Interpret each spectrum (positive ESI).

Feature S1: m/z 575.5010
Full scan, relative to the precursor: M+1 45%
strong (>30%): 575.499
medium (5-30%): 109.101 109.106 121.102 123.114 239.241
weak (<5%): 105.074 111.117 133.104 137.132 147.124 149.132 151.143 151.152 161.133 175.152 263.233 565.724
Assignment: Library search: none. No formula scored well. By mass alone: 161.133 C12H17+, 147.124 C5H15N4O+, 137.132 C10H17+, 121.102 C9H13+, 111.117 C8H15+, 109.101 C8H13+. Retention time: 229 s. Energy setting: 20.

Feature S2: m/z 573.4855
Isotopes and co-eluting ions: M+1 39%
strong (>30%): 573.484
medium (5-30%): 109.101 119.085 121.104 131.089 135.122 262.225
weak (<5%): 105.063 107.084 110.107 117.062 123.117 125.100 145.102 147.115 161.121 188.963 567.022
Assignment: Ion formula probably C37H65O4+. Retention time: 218 s. Energy setting: 20.

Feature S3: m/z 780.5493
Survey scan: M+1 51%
strong (>30%): 184.074 [C5H15NO4P+]
medium (5-30%): 185.078 780.548 [C44H79NO8P+ precursor]
Assignment: Likely formula C44H78NO8P ([M+H]+, ion C44H79NO8P+). Class: Glycerophospholipids. This scan alone may not settle the call. Retention time: 226 s. Energy setting: 20.

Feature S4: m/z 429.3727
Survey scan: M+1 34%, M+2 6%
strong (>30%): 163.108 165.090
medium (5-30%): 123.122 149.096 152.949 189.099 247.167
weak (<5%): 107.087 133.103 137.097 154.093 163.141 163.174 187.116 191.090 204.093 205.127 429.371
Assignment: Ion formula C29H49O2+; adduct and structure open. This scan alone may not settle the call. Much of the strong signal is not assigned to this ion. Retention time: 227 s. Energy setting: 20.

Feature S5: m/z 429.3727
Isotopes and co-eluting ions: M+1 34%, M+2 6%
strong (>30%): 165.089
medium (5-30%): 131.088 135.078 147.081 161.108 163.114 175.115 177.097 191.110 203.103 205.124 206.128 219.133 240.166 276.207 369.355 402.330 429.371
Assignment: Ion formula C29H49O2+; adduct and structure open. Retention time: 226 s. Energy setting: 20.

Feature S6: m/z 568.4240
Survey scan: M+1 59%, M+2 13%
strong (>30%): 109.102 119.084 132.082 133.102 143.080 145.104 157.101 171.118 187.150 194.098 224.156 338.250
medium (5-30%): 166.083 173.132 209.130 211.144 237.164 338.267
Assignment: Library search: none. No formula scored well. By mass alone: 173.132 C13H17+, 171.118 C13H15+, 157.101 C12H13+, 133.102 C10H13+, 132.082 C9H10N+, 109.102 C8H13+. Retention time: 210 s. Energy setting: 20.

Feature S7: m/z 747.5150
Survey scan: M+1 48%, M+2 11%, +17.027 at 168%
strong (>30%): 575.501 [C37H67O4+] 576.507
medium (5-30%): 576.473 577.510
weak (<5%): 107.088 109.105 215.134 239.234 245.228 263.241 313.274 314.276 337.284 338.279 574.476 575.353 576.398 578.492
Assignment: Likely formula C40H75O10P ([M+H]+, ion C40H76O10P+). Class: Glycerophospholipids. Retention time: 229 s. Energy setting: 20.

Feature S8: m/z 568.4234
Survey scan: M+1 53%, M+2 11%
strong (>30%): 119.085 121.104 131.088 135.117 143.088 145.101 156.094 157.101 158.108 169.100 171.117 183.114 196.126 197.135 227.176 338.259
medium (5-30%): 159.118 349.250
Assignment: Ion formula probably C40H55O2+. What was isolated is the M+1 isotope of that ion. Retention time: 207 s. Energy setting: 20.

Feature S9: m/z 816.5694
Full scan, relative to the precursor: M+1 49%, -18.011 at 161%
strong (>30%): 184.074 [C5H15NO4P+]
medium (5-30%): 782.566
weak (<5%): 125.004 149.135 185.072 185.084 335.267 423.290 492.260 535.278 728.458 782.531 783.579 784.555 785.601 798.548 799.571 800.567
Assignment: Ion formula probably C44H83NO10P+. This ion alone may not settle the call. Retention time: 206 s. Energy setting: 20.

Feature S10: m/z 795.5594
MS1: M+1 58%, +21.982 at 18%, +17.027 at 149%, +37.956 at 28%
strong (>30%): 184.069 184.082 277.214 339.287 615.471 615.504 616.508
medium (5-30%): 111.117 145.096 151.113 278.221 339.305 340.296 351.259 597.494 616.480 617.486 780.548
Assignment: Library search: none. No formula scored well. By mass alone: 151.113 C10H15O+, 111.117 C8H15+. Retention time: 216 s. Energy setting: 20.

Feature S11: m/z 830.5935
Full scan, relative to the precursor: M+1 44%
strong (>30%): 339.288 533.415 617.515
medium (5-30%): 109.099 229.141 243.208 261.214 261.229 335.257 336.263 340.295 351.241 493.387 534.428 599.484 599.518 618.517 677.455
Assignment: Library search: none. No formula scored well. Retention time: 208 s. Energy setting: 20.

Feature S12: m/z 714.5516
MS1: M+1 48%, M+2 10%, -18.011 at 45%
strong (>30%): 262.253 [C18H32N+] 516.477 [C34H62NO2+] 534.486 [C34H64NO3+]
medium (5-30%): 133.098 191.176 250.256 263.256 272.255 280.275 506.472 508.329 517.467 518.482 535.500 696.495 696.534 697.454 697.533
Assignment: Probably HexCer 34:2;O3, C40H75NO9, as [M+H]+. Retention time: 228 s. Energy setting: 20.

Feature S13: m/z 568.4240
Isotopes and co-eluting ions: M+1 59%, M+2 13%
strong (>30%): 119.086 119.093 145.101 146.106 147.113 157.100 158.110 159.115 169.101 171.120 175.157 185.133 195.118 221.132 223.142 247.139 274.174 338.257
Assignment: Ion formula probably C40H55O2+. What was isolated is the M+1 isotope of that ion. Retention time: 209 s. Energy setting: 20.

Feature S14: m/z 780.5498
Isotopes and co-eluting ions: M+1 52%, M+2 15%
strong (>30%): 184.074 [C5H15NO4P+]
medium (5-30%): 185.077 780.548 [C44H79NO8P+ precursor]
Assignment: Likely formula C44H78NO8P ([M+H]+, ion C44H79NO8P+). Class: Glycerophospholipids. This scan alone may not settle the call. Retention time: 228 s. Energy setting: 20.

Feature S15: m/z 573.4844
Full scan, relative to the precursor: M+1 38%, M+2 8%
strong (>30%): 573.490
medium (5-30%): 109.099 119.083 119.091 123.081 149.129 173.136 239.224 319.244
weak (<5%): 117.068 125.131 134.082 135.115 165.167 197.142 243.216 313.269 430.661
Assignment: Ion formula probably C37H65O4+. This scan alone may not settle the call. Retention time: 219 s. Energy setting: 20.

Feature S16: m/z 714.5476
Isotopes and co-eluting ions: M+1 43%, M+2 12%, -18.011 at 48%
strong (>30%): 262.252 [C18H32N+]
medium (5-30%): 245.225 [C18H29+] 263.257 272.257 [C16H34NO2+] 504.471 516.476 [C34H62NO2+] 517.476 [C38H61+] 534.488 [C34H64NO3+] 535.489 696.528 696.559 697.538
weak (<5%): 133.102 135.116 250.248 281.263 518.494 [C34H64NO2+] 707.739
Assignment: A weak lead: HexCer 34:2;O3, C40H75NO9, [M+H]+. Retention time: 227 s. Energy setting: 20.

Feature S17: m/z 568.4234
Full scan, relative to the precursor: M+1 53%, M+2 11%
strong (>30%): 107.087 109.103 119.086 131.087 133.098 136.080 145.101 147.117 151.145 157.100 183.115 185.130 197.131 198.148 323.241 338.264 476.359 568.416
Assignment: Ion formula probably C40H55O2+. What was isolated is the M+1 isotope of that ion. Retention time: 206 s. Energy setting: 20.

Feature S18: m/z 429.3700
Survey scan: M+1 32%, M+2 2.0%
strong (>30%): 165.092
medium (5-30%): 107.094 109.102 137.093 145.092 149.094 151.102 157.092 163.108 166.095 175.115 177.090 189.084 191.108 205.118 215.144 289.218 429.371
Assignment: Ion formula probably C29H49O2+. Much of the strong signal is not assigned to this ion. Retention time: 224 s. Energy setting: 20.

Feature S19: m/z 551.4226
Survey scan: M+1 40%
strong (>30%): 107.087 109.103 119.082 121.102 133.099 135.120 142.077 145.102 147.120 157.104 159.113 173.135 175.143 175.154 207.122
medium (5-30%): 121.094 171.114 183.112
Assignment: Ion formula probably C40H55O+. Much of the strong signal is not assigned to this ion. Retention time: 208 s. Energy setting: 20.

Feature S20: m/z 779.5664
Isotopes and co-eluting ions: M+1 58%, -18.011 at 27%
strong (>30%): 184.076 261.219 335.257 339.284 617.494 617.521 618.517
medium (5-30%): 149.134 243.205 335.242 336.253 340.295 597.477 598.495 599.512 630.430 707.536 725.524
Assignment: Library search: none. No formula scored well. Retention time: 212 s. Energy setting: 20.

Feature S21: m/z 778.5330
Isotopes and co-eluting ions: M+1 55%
strong (>30%): 184.073 [C5H15NO4P+]
medium (5-30%): 185.077 778.535 [C44H77NO8P+ precursor]
weak (<5%): 184.030
Assignment: Likely formula C44H76NO8P ([M+H]+, ion C44H77NO8P+). Retention time: 215 s. Energy setting: 20.

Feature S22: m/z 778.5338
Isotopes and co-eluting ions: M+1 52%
strong (>30%): 184.073 [C5H15NO4P+]
medium (5-30%): 778.539 [C44H77NO8P+ precursor]
weak (<5%): 185.069 185.079
Assignment: Likely formula C44H76NO8P ([M+H]+, ion C44H77NO8P+). Class: Glycerophospholipids. Retention time: 219 s. Energy setting: 20.

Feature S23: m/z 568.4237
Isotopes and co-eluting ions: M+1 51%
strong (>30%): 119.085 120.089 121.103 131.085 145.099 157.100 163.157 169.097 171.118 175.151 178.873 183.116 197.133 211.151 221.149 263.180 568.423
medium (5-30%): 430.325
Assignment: Ion formula probably C40H55O2+. What was isolated is the M+1 isotope of that ion. Retention time: 208 s. Energy setting: 20.

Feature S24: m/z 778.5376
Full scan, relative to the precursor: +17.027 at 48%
strong (>30%): 184.073 [C5H15NO4P+]
medium (5-30%): 185.077 778.529
weak (<5%): 186.073
Assignment: Likely formula C44H76NO8P ([M+H]+, ion C44H77NO8P+). Class: Glycerophospholipids. Retention time: 215 s. Energy setting: 20.

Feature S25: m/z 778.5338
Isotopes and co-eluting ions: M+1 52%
strong (>30%): 184.074 [C5H15NO4P+]
medium (5-30%): 185.078 778.528
Assignment: Likely formula C44H76NO8P ([M+H]+, ion C44H77NO8P+). Class: Glycerophospholipids. Retention time: 220 s. Energy setting: 20.

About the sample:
Listed for the study as a whole: Oryza sativa, blank sample, Lactuca sativa var. capitata, Allium cepa
Acquired on: Waters Xevo G2 Q-Tof
Sample: organism: Cucurbita maxima; tissue: fruit storage parenchyma(fruit flesh)
Study: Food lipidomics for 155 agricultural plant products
